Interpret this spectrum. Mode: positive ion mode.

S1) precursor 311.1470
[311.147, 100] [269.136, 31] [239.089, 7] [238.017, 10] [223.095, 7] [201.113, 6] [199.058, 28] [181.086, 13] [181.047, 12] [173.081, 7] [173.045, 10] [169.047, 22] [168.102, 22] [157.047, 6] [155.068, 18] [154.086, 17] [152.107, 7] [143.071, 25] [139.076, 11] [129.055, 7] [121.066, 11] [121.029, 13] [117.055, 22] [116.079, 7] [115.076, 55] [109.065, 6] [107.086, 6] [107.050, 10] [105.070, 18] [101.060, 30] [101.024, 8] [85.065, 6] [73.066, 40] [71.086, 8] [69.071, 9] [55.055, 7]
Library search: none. Formula: undetermined. Low-mass fragments fit 117.055 C5H9O3+, 107.086 C8H11+, 105.070 C8H9+, 101.060 C5H9O2+, 101.024 C4H5O3+, 73.066 C4H9O+, 71.086 C5H11+, 69.071 C5H9+, 55.055 C4H7+. It comes off at 408 s.

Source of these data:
Organism or sample type: Fusarium fujikuroi
Mass spectrometer: Q Exactive
Study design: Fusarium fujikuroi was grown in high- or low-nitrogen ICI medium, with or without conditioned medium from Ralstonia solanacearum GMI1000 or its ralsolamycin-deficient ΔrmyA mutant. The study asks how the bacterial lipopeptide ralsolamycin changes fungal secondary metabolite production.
Sample metadata: medium: high-nitrogen ICI medium (60 mM NH4NO3); treatment: conditioned medium of R. solanacearum ΔrmyA mutant (no ralsolamycin); material: culture extract
Study: Fusarium
Keywords: Co-Culture 10% ICI 100% ICI
Accession: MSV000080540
